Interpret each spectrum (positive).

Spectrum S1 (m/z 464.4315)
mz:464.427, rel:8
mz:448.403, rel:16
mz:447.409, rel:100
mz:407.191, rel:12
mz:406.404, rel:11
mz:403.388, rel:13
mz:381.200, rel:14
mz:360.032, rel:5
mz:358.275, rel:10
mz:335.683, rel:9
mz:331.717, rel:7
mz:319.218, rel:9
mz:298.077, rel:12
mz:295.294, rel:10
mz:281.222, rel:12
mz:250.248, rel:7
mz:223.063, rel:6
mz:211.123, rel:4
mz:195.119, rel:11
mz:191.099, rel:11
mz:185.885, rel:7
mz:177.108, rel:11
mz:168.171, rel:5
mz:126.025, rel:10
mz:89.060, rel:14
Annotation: Tentative composition C26H58NO5+. A better scan would help confirm this. Eluted at 504 s.

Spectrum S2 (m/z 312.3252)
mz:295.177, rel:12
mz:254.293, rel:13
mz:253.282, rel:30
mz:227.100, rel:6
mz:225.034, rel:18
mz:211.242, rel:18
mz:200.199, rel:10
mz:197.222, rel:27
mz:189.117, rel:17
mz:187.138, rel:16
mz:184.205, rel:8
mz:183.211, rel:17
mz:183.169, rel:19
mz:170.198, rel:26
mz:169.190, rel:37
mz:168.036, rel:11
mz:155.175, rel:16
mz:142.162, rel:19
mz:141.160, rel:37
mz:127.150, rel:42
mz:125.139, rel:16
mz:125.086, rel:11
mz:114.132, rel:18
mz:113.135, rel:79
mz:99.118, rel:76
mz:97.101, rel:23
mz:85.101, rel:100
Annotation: Tentative composition C20H42NO+. A better scan would help confirm this. Some main peaks are unassigned, so the spectrum may be mixed. Eluted at 507 s.

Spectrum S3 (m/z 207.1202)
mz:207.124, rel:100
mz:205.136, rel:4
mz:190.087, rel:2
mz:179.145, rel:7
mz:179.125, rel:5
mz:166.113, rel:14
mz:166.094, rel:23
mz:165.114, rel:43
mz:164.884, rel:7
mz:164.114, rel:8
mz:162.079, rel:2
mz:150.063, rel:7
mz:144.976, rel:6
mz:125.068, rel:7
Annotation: Precursor loses CO to 179.125, HNCO to 164.114. No formula scored well. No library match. Eluted at 509 s.

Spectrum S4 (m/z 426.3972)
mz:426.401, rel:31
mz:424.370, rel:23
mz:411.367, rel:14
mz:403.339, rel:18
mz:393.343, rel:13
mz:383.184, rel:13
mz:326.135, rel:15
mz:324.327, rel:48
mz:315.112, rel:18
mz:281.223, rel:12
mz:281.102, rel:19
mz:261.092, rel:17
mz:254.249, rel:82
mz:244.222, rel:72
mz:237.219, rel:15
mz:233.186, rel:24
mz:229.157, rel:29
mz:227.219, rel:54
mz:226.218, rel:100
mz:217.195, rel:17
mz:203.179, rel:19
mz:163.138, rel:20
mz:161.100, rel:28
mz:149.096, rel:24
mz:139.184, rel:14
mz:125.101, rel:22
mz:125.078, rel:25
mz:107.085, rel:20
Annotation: Tentative composition C26H52NO3+. A better scan would help confirm this. Eluted at 510 s.

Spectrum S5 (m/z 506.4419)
mz:503.376, rel:9
mz:503.274, rel:10
mz:491.400, rel:12
mz:485.428, rel:7
mz:475.276, rel:11
mz:459.287, rel:10
mz:421.090, rel:14
mz:400.978, rel:4
mz:339.311, rel:4
mz:321.220, rel:10
mz:247.136, rel:9
mz:233.175, rel:12, label:C12H25O4+
mz:227.197, rel:9
mz:225.250, rel:7
mz:220.127, rel:8
mz:191.175, rel:4
mz:177.111, rel:12
mz:177.018, rel:10
mz:174.127, rel:13, label:C12H16N+
mz:172.146, rel:26
mz:171.137, rel:100, label:C10H19O2+
mz:114.147, rel:4
mz:95.048, rel:7
Annotation: Tentative composition C28H60NO6+. A better scan would help confirm this. Eluted at 512 s.
Candidates for C28H56O6 [M+NH4]+, with the chance of each: CCCCCCCCC=CCCCCCCCCOCCOCCOCCOCCOCCO, p=0.32; something else, p=0.68

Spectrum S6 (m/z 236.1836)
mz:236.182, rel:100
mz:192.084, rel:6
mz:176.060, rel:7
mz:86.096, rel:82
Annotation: Likely formula C14H22N2O ([M+H]+, ion C14H23N2O+). What was isolated is the M+1 isotope of that ion. Eluted at 515 s.

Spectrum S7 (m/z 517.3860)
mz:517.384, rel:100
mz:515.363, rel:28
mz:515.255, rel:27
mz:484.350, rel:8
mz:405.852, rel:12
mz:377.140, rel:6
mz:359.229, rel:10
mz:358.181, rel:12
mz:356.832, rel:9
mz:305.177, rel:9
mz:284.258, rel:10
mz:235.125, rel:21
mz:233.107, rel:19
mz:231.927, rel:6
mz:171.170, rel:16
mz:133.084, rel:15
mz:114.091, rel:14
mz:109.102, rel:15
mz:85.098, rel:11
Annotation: The ion is C30H54NaO5+. A better scan would help confirm this. Some main peaks are unassigned, so the spectrum may be mixed. Eluted at 516 s.

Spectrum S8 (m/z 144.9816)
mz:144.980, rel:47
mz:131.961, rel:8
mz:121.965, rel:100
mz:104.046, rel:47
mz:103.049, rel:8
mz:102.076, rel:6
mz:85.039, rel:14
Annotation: Tentative composition C2H7ClO3P+. A better scan would help confirm this. Some main peaks are unassigned, so the spectrum may be mixed. Eluted at 517 s.

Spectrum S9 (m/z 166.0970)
mz:166.097, rel:100, label:C8H12N3O+ (precursor)
mz:148.088, rel:1
mz:126.066, rel:3, label:C5H8N3O+
mz:126.049, rel:3
mz:124.086, rel:12, label:C6H10N3+
Annotation: Likely formula C8H11N3O ([M+H]+, ion C8H12N3O+). Eluted at 518 s.
Candidates for C8H11N3O [M+H]+, with the chance of each: CC(=O)Nc1ccc(C)c(N)n1 (in silico), p=0.10; CC(=O)Nc1cc(C)cc(N)n1 (in silico), p=0.04; CC(=O)Nc1nc(N)ccc1C (in silico), p=0.04; something else, p=0.82

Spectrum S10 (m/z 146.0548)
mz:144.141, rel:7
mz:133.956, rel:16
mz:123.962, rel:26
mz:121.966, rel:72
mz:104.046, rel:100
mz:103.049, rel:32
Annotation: Precursor loses HNCO to 103.049. By mass alone: 103.049 C3H7N2O2+. No formula scored well. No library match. Eluted at 518 s.

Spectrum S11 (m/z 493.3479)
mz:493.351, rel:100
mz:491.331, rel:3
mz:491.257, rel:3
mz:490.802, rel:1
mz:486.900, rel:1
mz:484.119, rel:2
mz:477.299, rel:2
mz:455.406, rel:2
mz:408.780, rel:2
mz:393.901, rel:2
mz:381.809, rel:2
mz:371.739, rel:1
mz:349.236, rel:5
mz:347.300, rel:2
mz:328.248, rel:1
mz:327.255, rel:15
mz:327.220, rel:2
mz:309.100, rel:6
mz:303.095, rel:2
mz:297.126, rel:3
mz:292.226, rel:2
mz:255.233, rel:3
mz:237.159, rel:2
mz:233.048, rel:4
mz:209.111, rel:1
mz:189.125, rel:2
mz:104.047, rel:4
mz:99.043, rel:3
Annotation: Tentative composition C27H50NaO6+. Eluted at 519 s.

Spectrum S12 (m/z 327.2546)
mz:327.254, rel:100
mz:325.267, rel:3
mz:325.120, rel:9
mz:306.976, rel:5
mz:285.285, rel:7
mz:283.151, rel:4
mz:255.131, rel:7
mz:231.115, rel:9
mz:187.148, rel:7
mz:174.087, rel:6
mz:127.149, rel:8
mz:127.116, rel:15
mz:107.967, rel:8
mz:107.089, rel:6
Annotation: Tentative composition C19H35O4+. A better scan would help confirm this. Eluted at 520 s.

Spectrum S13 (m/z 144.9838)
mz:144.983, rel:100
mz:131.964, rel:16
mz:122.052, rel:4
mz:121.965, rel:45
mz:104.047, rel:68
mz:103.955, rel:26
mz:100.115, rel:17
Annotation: Tentative composition C5H2N2NaS+. Some main peaks are unassigned, so the spectrum may be mixed. Eluted at 523 s.

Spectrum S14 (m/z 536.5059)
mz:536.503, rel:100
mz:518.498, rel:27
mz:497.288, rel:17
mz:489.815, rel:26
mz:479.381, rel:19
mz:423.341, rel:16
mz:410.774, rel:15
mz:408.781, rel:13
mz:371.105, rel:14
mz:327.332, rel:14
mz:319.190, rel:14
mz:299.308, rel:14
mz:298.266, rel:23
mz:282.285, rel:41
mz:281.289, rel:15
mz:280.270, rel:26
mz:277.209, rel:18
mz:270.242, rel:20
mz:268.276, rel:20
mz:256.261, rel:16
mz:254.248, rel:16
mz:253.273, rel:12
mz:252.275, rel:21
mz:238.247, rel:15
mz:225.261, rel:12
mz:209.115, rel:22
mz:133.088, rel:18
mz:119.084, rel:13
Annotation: Tentative composition C34H66NO3+. A better scan would help confirm this. Some main peaks are unassigned, so the spectrum may be mixed. Eluted at 523 s.

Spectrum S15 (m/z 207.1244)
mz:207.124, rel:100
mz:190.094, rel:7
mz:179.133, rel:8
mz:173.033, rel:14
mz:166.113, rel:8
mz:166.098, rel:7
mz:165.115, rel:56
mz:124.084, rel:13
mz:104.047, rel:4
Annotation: The ion is C10H15N4O+. A better scan would help confirm this. Eluted at 524 s.

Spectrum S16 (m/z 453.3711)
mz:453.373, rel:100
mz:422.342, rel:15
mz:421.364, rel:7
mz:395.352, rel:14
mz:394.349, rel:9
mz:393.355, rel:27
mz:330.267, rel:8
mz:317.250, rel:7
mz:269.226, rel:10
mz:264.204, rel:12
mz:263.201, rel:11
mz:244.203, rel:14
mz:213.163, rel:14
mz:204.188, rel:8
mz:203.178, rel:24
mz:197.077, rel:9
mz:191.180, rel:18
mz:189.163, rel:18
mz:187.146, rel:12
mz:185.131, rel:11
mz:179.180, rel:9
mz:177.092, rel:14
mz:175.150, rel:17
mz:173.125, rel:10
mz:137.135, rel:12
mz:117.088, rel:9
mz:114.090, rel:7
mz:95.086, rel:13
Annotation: The ion is C31H49O2+. Eluted at 526 s.

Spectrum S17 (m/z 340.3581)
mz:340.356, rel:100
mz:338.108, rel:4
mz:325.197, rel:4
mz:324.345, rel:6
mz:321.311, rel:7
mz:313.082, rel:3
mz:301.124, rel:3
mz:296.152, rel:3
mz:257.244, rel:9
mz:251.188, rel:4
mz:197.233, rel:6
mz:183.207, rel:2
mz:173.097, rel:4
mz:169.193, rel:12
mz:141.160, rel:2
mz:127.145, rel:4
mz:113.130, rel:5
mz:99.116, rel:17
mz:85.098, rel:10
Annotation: Tentative composition C22H46NO+. Eluted at 527 s.

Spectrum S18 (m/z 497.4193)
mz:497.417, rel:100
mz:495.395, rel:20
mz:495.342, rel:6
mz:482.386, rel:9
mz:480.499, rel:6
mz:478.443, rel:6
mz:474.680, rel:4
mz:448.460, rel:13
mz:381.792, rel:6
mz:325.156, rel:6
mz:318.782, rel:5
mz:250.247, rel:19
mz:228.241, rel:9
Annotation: Tentative composition C30H57O5+. This ion alone may not settle the call. Eluted at 530 s.

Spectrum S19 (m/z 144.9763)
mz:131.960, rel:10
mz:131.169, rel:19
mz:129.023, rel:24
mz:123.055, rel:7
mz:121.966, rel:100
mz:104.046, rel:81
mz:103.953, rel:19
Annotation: Likely inorganic or metal-containing ion. Eluted at 533 s.

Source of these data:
Source: Homo sapiens
Acquired on: maXis
Study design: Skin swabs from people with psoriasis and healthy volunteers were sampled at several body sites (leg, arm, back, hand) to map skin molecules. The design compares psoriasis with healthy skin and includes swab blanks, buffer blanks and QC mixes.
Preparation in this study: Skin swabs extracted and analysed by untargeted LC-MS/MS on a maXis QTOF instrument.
Clinical group: psoriasis
Material: skin swab
Study: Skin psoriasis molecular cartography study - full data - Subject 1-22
Tags: Skin, Psoriasis
